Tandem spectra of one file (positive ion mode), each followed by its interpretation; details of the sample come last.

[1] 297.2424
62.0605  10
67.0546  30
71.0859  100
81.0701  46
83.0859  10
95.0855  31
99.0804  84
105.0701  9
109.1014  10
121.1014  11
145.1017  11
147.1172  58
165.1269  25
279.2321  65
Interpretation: Tentatively the lipid FA 18:2;O (C18H32O3, [M+H]+). Estimated probability 0.67. Retention time: 6.7 min.
Assigned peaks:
- 279.2321 = C18H31O2+
- 165.1269 = C11H17O+
- 147.1172 = C11H15+
- 145.1017 = C11H13+
- 121.1014 = C9H13+
- 109.1014 = C8H13+
- 105.0701 = C8H9+
- 99.0804 = C6H11O+
- 95.0855 = C7H11+
- 83.0859 = C6H11+
- 81.0701 = C6H9+
- 71.0859 = C5H11+
- 67.0546 = C5H7+

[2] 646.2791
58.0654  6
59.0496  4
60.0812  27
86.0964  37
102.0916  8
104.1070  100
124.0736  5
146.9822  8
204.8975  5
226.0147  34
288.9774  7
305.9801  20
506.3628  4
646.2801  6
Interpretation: Low-mass fragments fit 104.1070 C5H14NO+, 102.0916 C5H12NO+, 86.0964 C5H12N+, 60.0812 C3H10N+, 58.0654 C3H8N+. Often a marker: 104.1070 (choline), 86.0964 (leucine or isoleucine immonium); isomers are possible. Retention time: 6.8 min.

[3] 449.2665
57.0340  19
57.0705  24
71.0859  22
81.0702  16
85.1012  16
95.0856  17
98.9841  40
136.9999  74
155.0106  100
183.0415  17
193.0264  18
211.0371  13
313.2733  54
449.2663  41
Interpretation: Tentative composition C22H42O7P+. Another ion of the same compound would help confirm this. Estimated probability 0.70. Retention time: 6.5 min.
Assigned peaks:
- 449.2663 = precursor
- 313.2733 = C19H37O3+
- 211.0371 = C6H12O6P+
- 193.0264 = C6H10O5P+
- 183.0415 = C5H12O5P+
- 155.0106 = C3H8O5P+
- 136.9999 = C3H6O4P+
- 98.9841 = H4O4P+
- 95.0856 = C7H11+
- 85.1012 = C6H13+
- 81.0702 = C6H9+
- 71.0859 = C5H11+
- 57.0705 = C4H9+
- 57.0340 = C3H5O+

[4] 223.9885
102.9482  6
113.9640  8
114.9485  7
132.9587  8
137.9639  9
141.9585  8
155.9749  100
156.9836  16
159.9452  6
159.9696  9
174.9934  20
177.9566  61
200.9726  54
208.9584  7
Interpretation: Reads as inorganic or metal-containing ion. Estimated probability 0.80. Retention time: 6.5 min.

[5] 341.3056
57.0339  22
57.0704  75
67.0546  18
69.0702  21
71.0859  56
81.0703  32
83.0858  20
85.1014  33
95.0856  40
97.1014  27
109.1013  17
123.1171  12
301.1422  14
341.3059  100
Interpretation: Likely the lipid MG 18:0 (C21H42O4, [M+H-H2O]+). Estimated probability 0.80. Retention time: 6.7 min.
Assigned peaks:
- 341.3059 = precursor
- 123.1171 = C9H15+
- 109.1013 = C8H13+
- 97.1014 = C7H13+
- 95.0856 = C7H11+
- 85.1014 = C6H13+
- 83.0858 = C6H11+
- 81.0703 = C6H9+
- 71.0859 = C5H11+
- 69.0702 = C5H9+
- 67.0546 = C5H7+
- 57.0704 = C4H9+
- 57.0339 = C3H5O+

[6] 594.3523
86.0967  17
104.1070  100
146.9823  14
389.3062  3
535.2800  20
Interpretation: Tentatively the lipid LPC 22:4 (C30H54NO7P, [M+Na]+). Estimated probability 0.62. Retention time: 6.5 min.
Assigned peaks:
- 535.2800 = C27H45NaO7P+
- 146.9823 = C2H5NaO4P+
- 104.1070 = C5H14NO+
- 86.0967 = C5H12N+

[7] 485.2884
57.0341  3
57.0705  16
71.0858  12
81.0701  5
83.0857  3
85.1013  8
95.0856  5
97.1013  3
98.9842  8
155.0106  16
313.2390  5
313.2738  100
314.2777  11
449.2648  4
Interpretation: Tentatively the lipid LPG 16:0 (C22H45O9P, [M+H]+). Estimated probability 0.68. Retention time: 6.6 min.
Assigned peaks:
- 313.2738 = C19H37O3+
- 313.2390 = C18H33O4+
- 155.0106 = C3H8O5P+
- 98.9842 = H4O4P+
- 95.0856 = C7H11+
- 85.1013 = C6H13+
- 81.0701 = C6H9+
- 71.0858 = C5H11+
- 57.0705 = C4H9+

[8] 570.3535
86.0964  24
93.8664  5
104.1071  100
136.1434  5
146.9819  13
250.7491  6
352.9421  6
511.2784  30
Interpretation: Tentatively the lipid LPC 20:2 (C28H54NO7P, [M+Na]+). Estimated probability 0.53. Retention time: 6.7 min.
Assigned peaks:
- 511.2784 = C25H45NaO7P+
- 146.9819 = C2H5NaO4P+
- 104.1071 = C5H14NO+
- 86.0964 = C5H12N+

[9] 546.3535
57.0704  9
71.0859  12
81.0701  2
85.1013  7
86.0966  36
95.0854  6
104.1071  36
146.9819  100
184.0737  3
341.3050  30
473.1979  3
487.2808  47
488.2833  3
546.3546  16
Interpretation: Likely formula C26H54NO7P ([M+Na]+, ion C26H54NNaO7P+). Likely class: Glycerophospholipids. Estimated probability 0.99. Retention time: 6.7 min.
Assigned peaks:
- 546.3546 = precursor
- 487.2808 = C23H45NaO7P+
- 341.3050 = C21H41O3+
- 146.9819 = C2H5NaO4P+
- 104.1071 = C5H14NO+
- 95.0854 = C7H11+
- 86.0966 = C5H12N+
- 85.1013 = C6H13+
- 71.0859 = C5H11+
- 57.0704 = C4H9+

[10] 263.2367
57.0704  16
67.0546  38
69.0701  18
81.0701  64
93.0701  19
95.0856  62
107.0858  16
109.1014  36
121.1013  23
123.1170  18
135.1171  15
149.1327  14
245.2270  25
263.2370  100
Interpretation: Composition C18H31O+; not identified further. Likely class: Fatty Acyls. Estimated probability 1.00. Retention time: 6.8 min.
Assigned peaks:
- 263.2370 = precursor
- 245.2270 = C18H29+
- 149.1327 = C11H17+
- 135.1171 = C10H15+
- 123.1170 = C9H15+
- 121.1013 = C9H13+
- 109.1014 = C8H13+
- 107.0858 = C8H11+
- 95.0856 = C7H11+
- 93.0701 = C7H9+
- 81.0701 = C6H9+
- 69.0701 = C5H9+
- 67.0546 = C5H7+
- 57.0704 = C4H9+

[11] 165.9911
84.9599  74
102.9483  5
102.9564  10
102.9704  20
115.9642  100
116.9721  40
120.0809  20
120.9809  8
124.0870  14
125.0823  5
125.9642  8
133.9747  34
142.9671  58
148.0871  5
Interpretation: Reads as inorganic or metal-containing ion. Estimated probability 0.80. Retention time: 6.6 min.

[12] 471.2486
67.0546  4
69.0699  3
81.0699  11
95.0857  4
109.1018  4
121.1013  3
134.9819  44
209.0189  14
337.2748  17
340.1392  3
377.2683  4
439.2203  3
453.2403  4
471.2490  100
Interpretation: [M+Na]+ of C22H41O7P; a weak lead is CCCCCC=CCC=CCCCCCCCC(=O)OCC(O)COP(=O)(O)OC or something close to it. Likely class: Glycerophospholipids. Estimated probability 0.56. Retention time: 6.7 min.
Assigned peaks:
- 471.2490 = precursor
- 377.2683 = C21H38NaO4+
- 337.2748 = C21H37O3+
- 209.0189 = C4H11NaO6P+
- 134.9819 = CH5NaO4P+
- 121.1013 = C9H13+
- 109.1018 = C8H13+
- 95.0857 = C7H11+
- 81.0699 = C6H9+
- 69.0699 = C5H9+
- 67.0546 = C5H7+
Ranked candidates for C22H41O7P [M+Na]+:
- CCCCCC=CCC=CCCCCCCCC(=O)OCC(O)COP(=O)(O)OC, p=56%
- CCCCCC=CCC=CCCCCCCCC(=O)OC(CO)COP(=O)(O)OC (in silico), p=4%
- none of these, p=40%

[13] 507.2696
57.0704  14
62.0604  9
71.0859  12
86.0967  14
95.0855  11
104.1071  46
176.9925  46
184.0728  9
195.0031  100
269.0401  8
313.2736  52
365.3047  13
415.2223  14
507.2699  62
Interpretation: Low-mass fragments fit 104.1071 C5H14NO+, 95.0855 C7H11+, 86.0967 C5H12N+, 71.0859 C5H11+, 62.0604 C2H8NO+, 57.0704 C4H9+. Often a marker: 104.1071 (choline); isomers are possible. Retention time: 6.6 min.

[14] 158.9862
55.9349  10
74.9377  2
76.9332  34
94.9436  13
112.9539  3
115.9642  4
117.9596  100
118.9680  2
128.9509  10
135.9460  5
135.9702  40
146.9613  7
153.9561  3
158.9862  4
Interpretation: Reads as inorganic or metal-containing ion. Estimated probability 0.80. Retention time: 6.5 min.

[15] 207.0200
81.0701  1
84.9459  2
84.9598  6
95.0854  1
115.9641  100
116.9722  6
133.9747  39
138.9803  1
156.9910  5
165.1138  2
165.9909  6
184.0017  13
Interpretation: Reads as inorganic or metal-containing ion. A better scan would help confirm this. Estimated probability 0.78. Retention time: 6.6 min.

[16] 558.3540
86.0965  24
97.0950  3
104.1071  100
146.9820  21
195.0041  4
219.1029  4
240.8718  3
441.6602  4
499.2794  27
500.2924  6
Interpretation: Tentatively the lipid LPC 19:1 (C27H54NO7P, [M+Na]+). Estimated probability 0.50. Retention time: 6.7 min.
Assigned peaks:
- 499.2794 = C24H45NaO7P+
- 195.0041 = C3H9NaO6P+
- 146.9820 = C2H5NaO4P+
- 104.1071 = C5H14NO+
- 86.0965 = C5H12N+

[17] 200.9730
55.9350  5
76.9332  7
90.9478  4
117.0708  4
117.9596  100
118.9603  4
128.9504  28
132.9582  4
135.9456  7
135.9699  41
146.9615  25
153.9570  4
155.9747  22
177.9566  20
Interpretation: Reads as inorganic or metal-containing ion. Estimated probability 0.80. Retention time: 6.6 min.

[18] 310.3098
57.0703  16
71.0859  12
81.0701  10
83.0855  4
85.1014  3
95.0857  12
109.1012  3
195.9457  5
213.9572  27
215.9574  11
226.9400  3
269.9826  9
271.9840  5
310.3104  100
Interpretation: Tentative composition C20H40NO+. A better scan would help confirm this. Estimated probability 0.82. Retention time: 6.8 min.
Assigned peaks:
- 310.3104 = precursor
- 109.1012 = C8H13+
- 95.0857 = C7H11+
- 85.1014 = C6H13+
- 83.0855 = C6H11+
- 81.0701 = C6H9+
- 71.0859 = C5H11+
- 57.0703 = C4H9+

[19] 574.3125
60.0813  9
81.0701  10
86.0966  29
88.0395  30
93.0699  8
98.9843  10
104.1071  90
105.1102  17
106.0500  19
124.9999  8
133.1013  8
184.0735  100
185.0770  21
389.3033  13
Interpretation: Likely the lipid LPS 22:4 (C28H48NO9P, [M+H]+). Estimated probability 0.72. Retention time: 6.5 min.
Assigned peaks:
- 184.0735 = C5H15NO4P+
- 133.1013 = C10H13+
- 124.9999 = C2H6O4P+
- 106.0500 = C3H8NO3+
- 104.1071 = C5H14NO+
- 98.9843 = H4O4P+
- 93.0699 = C7H9+
- 88.0395 = C3H6NO2+
- 86.0966 = C5H12N+
- 81.0701 = C6H9+
- 60.0813 = C3H10N+

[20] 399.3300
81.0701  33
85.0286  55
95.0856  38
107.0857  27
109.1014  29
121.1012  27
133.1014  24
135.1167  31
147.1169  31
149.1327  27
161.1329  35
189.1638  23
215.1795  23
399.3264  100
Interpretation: Low-mass fragments fit 161.1329 C12H17+, 149.1327 C11H17+, 147.1169 C11H15+, 135.1167 C10H15+, 133.1014 C10H13+, 121.1012 C9H13+, 109.1014 C8H13+, 107.0857 C8H11+, 95.0856 C7H11+, 85.0286 C4H5O2+, 81.0701 C6H9+. Candidate ion formulas, none certain: C24H47O2S+ (score 0.12, explains 96%). Retention time: 6.7 min.

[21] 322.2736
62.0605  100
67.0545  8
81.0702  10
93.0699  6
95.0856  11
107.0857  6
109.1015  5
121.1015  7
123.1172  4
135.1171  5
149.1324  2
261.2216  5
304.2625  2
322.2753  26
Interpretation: Tentatively the lipid NAE 18:3 (C20H35NO2, [M+H]+). Estimated probability 0.97. Retention time: 6.5 min.
Assigned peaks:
- 322.2753 = precursor
- 261.2216 = C18H29O+
- 135.1171 = C10H15+
- 123.1172 = C9H15+
- 121.1015 = C9H13+
- 109.1015 = C8H13+
- 107.0857 = C8H11+
- 95.0856 = C7H11+
- 93.0699 = C7H9+
- 81.0702 = C6H9+
- 67.0545 = C5H7+
- 62.0605 = C2H8NO+

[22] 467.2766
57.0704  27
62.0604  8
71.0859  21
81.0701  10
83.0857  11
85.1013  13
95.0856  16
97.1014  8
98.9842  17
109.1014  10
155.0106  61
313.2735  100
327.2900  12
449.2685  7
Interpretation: Tentative composition C22H44O8P+. Likely class: Glycerophospholipids. Estimated probability 0.68. Retention time: 6.6 min.
Assigned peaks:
- 449.2685 = C22H42O7P+
- 327.2900 = C20H39O3+
- 313.2735 = C19H37O3+
- 155.0106 = C3H8O5P+
- 109.1014 = C8H13+
- 98.9842 = H4O4P+
- 97.1014 = C7H13+
- 95.0856 = C7H11+
- 85.1013 = C6H13+
- 83.0857 = C6H11+
- 81.0701 = C6H9+
- 71.0859 = C5H11+
- 57.0704 = C4H9+

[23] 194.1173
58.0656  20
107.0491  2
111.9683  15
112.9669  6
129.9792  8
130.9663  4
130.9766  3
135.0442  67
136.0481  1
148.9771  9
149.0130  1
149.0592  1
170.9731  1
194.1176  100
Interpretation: Likely formula C11H16NO2 ([M]+, ion C11H16NO2+). Estimated probability 0.74. Retention time: 6.5 min.
Assigned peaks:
- 194.1176 = precursor
- 135.0442 = C8H7O2+
- 58.0656 = C3H8N+
Ranked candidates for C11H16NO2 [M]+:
- (4-carboxyphenyl)methyl-trimethylazanium, C[N+](C)(C)Cc1ccc(C(=O)O)cc1, p=51%
- none of these, p=49%

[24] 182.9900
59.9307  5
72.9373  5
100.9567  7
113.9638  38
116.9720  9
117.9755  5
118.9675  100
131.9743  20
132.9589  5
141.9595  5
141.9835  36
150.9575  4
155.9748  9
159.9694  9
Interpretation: Reads as inorganic or metal-containing ion. Estimated probability 0.80. Retention time: 6.5 min.

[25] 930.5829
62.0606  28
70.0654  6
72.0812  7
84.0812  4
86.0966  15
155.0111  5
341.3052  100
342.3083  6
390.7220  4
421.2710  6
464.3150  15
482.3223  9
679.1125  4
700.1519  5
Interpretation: Low-mass fragments fit 86.0966 C5H12N+, 72.0812 C4H10N+, 70.0654 C4H8N+, 62.0606 C2H8NO+. Retention time: 6.8 min.

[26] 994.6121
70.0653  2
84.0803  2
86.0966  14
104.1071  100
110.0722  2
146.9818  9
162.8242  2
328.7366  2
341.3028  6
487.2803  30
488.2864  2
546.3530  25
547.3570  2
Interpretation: Low-mass fragments fit 104.1071 C5H14NO+, 86.0966 C5H12N+. Often a marker: 104.1071 (choline); isomers are possible. Retention time: 6.8 min.

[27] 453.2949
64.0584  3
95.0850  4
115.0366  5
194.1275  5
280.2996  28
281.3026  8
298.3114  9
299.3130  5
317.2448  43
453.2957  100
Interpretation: Low-mass fragments fit 95.0850 C7H11+. Candidate ion formulas, none certain: C24H41N2O6+ (score 0.11, explains 59%). Retention time: 6.6 min.

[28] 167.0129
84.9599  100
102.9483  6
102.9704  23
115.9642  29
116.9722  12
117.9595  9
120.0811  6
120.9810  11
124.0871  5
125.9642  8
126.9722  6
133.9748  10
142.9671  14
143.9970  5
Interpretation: Reads as inorganic or metal-containing ion. Estimated probability 0.80. Retention time: 6.5 min.

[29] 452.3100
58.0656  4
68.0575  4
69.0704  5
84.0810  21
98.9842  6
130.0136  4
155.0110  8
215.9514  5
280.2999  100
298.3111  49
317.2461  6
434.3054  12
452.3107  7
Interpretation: Low-mass fragments fit 84.0810 C5H10N+, 69.0704 C5H9+. Often a marker: 84.0810 (lysine or pipecolate immonium); isomers are possible. Retention time: 6.6 min.

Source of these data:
Organism or sample type: Mus musculus
Mass spectrometer: Q Exactive
Study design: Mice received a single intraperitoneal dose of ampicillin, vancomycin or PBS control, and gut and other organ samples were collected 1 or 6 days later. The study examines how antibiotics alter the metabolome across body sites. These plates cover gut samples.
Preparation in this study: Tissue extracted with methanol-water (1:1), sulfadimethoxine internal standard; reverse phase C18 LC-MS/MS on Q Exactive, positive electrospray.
Extract: methanol-water (1:1)
Method: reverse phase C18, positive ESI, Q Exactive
Study: ABX 3D Mouse Plates 1-16
Tags: 3DMouse
